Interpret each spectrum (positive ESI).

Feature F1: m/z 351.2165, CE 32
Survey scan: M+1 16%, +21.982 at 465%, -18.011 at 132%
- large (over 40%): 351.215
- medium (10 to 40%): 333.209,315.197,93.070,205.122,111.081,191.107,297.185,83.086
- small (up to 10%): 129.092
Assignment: Ion formula C20H31O5+; adduct and structure open. Elutes at 668 s.
Annotated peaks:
- 83.086 = C6H11+
- 93.070 = C7H9+
- 111.081 = C7H11O+
- 129.092 = C7H13O2+
- 191.107 = C12H15O2+ (C8H16O3 lost)
- 205.122 = C13H17O2+ (C7H14O3 lost)
- 297.185 = C20H25O2+ (3 H2O lost)
- 315.197 = C20H27O3+ (2 H2O lost)
- 351.215 = C20H31O5+ (precursor)

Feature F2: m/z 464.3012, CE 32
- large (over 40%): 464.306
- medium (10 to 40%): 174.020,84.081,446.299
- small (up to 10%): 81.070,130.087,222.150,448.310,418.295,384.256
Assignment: Fragments with one fitting formula: 130.087 C6H12NO2+, 84.081 C5H10N+, 81.070 C6H9+. The spectrum may be mixed. Elutes at 669 s.

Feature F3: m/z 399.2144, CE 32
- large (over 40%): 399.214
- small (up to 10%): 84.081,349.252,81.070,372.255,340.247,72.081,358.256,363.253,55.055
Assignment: Fragments with one fitting formula: 84.081 C5H10N+, 81.070 C6H9+, 72.081 C4H10N+, 55.055 C4H7+. The spectrum may be mixed. Elutes at 668 s.

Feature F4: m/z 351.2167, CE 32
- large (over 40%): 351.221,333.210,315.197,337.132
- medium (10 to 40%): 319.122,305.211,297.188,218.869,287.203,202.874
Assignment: Precursor loses 2 H2O to 315.197, CH2O2 to 305.211. The spectrum may be mixed. Elutes at 673 s.

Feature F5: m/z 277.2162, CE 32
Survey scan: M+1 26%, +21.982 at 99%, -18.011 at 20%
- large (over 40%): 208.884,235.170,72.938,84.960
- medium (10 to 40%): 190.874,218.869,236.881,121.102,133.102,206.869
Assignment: Ion formula C18H29O2+; adduct and structure open. Elutes at 665 s.

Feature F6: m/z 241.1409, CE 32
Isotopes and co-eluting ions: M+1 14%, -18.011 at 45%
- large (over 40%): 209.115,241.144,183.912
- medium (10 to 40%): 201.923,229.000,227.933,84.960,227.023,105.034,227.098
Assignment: Precursor loses CH4O to 209.115. Elutes at 665 s.

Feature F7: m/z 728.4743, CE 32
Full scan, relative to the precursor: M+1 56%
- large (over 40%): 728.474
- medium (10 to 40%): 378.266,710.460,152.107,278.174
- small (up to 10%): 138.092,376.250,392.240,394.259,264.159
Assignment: Best ion formula, uncertain: C42H66NO9+. Elutes at 666 s.

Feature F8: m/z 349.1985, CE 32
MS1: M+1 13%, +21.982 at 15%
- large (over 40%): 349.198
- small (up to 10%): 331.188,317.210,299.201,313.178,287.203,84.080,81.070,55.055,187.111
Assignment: Likely formula C18H30O5 ([M+Na]+, ion C18H30NaO5+). Elutes at 666 s.
Possible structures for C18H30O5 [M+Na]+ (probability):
- 2,3-Dinor-PGE1, CCCCCC(O)C=CC1C(O)CC(=O)C1CCCCC(=O)O, p=0.07
- 16-E1c-PhytoP, CCC(O)C=CC1C(O)CC(=O)C1CCCCCCCC(=O)O, p=0.05
- something else, p=0.88
Annotated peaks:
- 55.055 = C4H7+
- 81.070 = C6H9+
- 331.188 = C18H28NaO4+ (H2O lost)
- 349.198 = C18H30NaO5+ (precursor)

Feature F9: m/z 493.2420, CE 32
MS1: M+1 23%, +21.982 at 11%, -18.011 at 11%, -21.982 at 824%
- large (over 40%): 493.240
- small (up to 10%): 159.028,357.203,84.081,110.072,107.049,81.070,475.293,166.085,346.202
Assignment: Fragments with one fitting formula: 110.072 C5H8N3+, 84.081 C5H10N+, 81.070 C6H9+. Elutes at 666 s.

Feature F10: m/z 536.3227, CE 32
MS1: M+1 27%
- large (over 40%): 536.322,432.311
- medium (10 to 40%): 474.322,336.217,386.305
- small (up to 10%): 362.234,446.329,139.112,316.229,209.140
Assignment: Fragments with one fitting formula: 139.112 C9H15O+. Elutes at 666 s.

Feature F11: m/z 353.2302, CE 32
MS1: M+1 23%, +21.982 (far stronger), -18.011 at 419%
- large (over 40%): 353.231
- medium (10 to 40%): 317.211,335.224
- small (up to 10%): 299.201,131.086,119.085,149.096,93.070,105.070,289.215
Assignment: Fragments with one fitting formula: 149.096 C10H13O+, 131.086 C10H11+, 105.070 C8H9+, 93.070 C7H9+. Elutes at 664 s.

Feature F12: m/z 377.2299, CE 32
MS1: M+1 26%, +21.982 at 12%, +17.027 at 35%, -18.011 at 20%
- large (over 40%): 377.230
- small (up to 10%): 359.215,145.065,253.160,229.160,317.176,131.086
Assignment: Best ion formula, uncertain: C20H34NaO5+. Elutes at 665 s.

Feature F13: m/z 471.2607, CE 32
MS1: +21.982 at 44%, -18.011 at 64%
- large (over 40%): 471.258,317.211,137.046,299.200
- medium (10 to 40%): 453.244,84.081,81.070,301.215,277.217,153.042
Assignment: Best ion formula, uncertain: C25H35N4O5+. Another ion of the same compound would help confirm this. Elutes at 669 s.
Annotated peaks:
- 81.070 = C6H9+
- 84.081 = C5H10N+
- 137.046 = C5H5N4O+
- 153.042 = C7H7NO3+•
- 277.217 = C18H29O2+ (C7H6N4O3 lost)
- 299.200 = C20H27O2+ (C5H8N4O3 lost)
- 301.215 = C18H27N3O+•
- 317.211 = C20H29O3+ (C5H6N4O2 lost)
- 471.258 = C25H35N4O5+ (precursor)

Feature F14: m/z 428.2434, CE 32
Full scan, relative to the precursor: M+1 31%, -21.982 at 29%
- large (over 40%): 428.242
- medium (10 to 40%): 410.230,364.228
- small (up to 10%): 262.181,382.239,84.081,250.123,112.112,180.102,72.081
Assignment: Likely formula C25H33NO5 ([M+H]+, ion C25H34NO5+). Elutes at 665 s.
Annotated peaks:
- 72.081 = C4H10N+
- 84.081 = C5H10N+
- 112.112 = C7H14N+
- 180.102 = C10H14NO2+
- 250.123 = C17H16NO+ (C8H18O4 lost)
- 262.181 = C16H24NO2+ (C9H10O3 lost)
- 364.228 = C24H30NO2+ (CH2O2 + H2O lost)
- 382.239 = C24H32NO3+ (CH2O2 lost)
- 428.242 = C25H34NO5+ (precursor)

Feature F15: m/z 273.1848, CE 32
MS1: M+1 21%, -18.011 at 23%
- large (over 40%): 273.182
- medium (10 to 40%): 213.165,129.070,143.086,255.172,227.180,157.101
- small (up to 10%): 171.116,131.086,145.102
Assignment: Precursor loses CH2O2 to 227.180, C2H4O2 to 213.165. Tentative formulas, best first: C18H25O2+, score 0.91. If C18H25O2+: fragment formulas: 227.180 C17H23+, 213.165 C16H21+, 157.101 C12H13+, 145.102 C11H13+, 143.086 C11H11+, 131.086 C10H11+, 129.070 C10H9+. Elutes at 671 s.

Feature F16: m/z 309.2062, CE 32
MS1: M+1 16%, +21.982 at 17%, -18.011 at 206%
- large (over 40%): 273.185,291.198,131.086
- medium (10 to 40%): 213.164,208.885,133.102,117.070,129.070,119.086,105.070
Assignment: Precursor loses 2 H2O to 273.185. Fragments with one fitting formula: 133.102 C10H13+, 131.086 C10H11+, 119.086 C9H11+, 117.070 C9H9+, 105.070 C8H9+. Elutes at 668 s.

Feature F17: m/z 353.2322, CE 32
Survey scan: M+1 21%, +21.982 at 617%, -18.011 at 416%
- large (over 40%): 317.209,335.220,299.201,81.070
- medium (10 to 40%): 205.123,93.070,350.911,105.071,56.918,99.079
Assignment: Ion formula C20H33O5+; adduct and structure open. This scan alone may not settle the call. Elutes at 667 s.

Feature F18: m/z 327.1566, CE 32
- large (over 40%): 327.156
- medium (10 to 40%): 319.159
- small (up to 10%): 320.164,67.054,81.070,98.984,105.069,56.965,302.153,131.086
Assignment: Fragments with one fitting formula: 131.086 C10H11+, 81.070 C6H9+, 67.054 C5H7+. The spectrum may be mixed. Elutes at 671 s.

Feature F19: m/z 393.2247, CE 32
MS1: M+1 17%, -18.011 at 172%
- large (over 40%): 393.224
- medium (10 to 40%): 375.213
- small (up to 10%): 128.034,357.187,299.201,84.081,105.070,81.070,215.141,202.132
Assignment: Ion formula C20H34NaO6+; adduct and structure open. This scan alone may not settle the call. Elutes at 667 s.

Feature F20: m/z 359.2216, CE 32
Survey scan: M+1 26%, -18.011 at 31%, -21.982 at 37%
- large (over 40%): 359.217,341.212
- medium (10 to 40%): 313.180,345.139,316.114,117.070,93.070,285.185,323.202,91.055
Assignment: Precursor loses H2O to 341.212, C2H6O to 313.180. Fragments with one fitting formula: 117.070 C9H9+, 93.070 C7H9+, 91.055 C7H7+. Elutes at 669 s.

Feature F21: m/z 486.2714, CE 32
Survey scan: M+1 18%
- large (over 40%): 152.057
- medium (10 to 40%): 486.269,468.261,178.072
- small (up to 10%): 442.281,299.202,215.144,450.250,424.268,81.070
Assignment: Best ion formula, uncertain: C25H36N5O5+. Elutes at 672 s.
Annotated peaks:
- 152.057 = C5H6N5O+
- 299.202 = C20H27O2+ (C5H9N5O3 lost)
- 442.281 = C24H36N5O3+ (CO2 lost)
- 468.261 = C25H34N5O4+ (H2O lost)
- 486.269 = C25H36N5O5+ (precursor)

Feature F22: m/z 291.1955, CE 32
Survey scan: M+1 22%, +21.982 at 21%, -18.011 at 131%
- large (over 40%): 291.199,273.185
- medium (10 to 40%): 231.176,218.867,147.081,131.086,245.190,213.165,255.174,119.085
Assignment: Precursor loses H2O to 273.185, 2 H2O to 255.174, CH2O2 to 245.190. Fragments with one fitting formula: 131.086 C10H11+, 119.085 C9H11+. Elutes at 673 s.

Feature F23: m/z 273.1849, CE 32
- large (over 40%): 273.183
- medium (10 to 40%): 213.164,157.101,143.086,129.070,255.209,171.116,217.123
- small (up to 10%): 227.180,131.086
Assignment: Precursor loses CH2O2 to 227.180, C4H8 to 217.123, C2H4O2 to 213.164. Tentative formulas, best first: C18H25O2+, score 0.87. If C18H25O2+: main product ions: 227.180 C17H23+, 217.123 C14H17O2+, 213.164 C16H21+, 171.116 C13H15+, 157.101 C12H13+, 143.086 C11H11+, 131.086 C10H11+, 129.070 C10H9+. The spectrum may be mixed. Elutes at 667 s.

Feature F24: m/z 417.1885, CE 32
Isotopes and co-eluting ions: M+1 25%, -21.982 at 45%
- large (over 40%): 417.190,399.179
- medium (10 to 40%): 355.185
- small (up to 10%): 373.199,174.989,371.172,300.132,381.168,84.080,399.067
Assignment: Best ion formula, uncertain: C21H30NaO7+. Another ion of the same compound would help confirm this. Elutes at 668 s.
Annotated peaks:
- 373.199 = C20H30NaO5+ (CO2 lost)
- 399.179 = C21H28NaO6+ (H2O lost)
- 417.190 = C21H30NaO7+ (precursor)

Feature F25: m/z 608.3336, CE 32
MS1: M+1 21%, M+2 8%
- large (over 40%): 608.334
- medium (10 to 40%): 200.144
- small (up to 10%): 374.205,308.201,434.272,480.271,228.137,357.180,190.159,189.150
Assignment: Not annotated. Elutes at 664 s.

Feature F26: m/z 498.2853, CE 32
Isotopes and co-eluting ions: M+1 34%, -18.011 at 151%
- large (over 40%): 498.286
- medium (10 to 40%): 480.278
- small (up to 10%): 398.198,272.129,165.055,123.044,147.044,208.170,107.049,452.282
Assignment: Best ion formula, uncertain: C29H40NO6+. Elutes at 665 s.
Annotated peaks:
- 107.049 = C7H7O+
- 123.044 = C7H7O2+
- 147.044 = C9H7O2+
- 165.055 = C9H9O3+
- 208.170 = C13H22NO+
- 272.129 = C16H18NO3+
- 398.198 = C23H28NO5+ (C6H12O lost)
- 498.286 = C29H40NO6+ (precursor)

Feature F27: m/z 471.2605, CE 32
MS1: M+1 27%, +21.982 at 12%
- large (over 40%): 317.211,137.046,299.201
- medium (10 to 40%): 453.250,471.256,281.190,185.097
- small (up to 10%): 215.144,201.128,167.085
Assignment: Best ion formula, uncertain: C25H35N4O5+. Another ion of the same compound would help confirm this. Elutes at 665 s.
Annotated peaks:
- 137.046 = C5H5N4O+
- 167.085 = C13H11+
- 185.097 = C13H13O+
- 201.128 = C14H17O+
- 215.144 = C15H19O+
- 281.190 = C20H25O+ (C5H10N4O4 lost)
- 299.201 = C20H27O2+ (C5H8N4O3 lost)
- 317.211 = C20H29O3+ (C5H6N4O2 lost)
- 453.250 = C25H33N4O4+ (H2O lost)
- 471.256 = C25H35N4O5+ (precursor)

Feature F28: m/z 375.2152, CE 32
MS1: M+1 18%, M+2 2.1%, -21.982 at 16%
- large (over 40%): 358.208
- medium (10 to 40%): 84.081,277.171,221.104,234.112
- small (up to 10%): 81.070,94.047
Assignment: Fragments with one fitting formula: 84.081 C5H10N+, 81.070 C6H9+. Elutes at 667 s.

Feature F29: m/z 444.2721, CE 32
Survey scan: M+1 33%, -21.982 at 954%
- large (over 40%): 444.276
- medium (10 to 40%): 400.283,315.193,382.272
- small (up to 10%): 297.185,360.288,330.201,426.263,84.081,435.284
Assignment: Precursor loses CO2 to 400.283. Fragments with one fitting formula: 84.081 C5H10N+. Tentative formulas, best first: C24H39NNaO5+, score 0.24. Elutes at 671 s.

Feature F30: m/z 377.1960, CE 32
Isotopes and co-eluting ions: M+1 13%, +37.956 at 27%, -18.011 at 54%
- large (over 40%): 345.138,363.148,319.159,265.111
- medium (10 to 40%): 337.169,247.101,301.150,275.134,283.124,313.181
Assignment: Best ion formula, uncertain: C21H29O6+. This scan alone may not settle the call. Some main peaks are unassigned, so the spectrum may be mixed. Elutes at 669 s.

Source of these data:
Sample origin: Homo sapiens
Acquired on: Thermo Q Exactive HF-X Orbitrap
Sample metadata: material: seminal plasma; birth outcome: Live birth; clinical group: low semen quality; chromatography: Reversed phase; Acquity UPLC HSS T3 C18 (100 x 2.1mm, 1.8um)
Dataset: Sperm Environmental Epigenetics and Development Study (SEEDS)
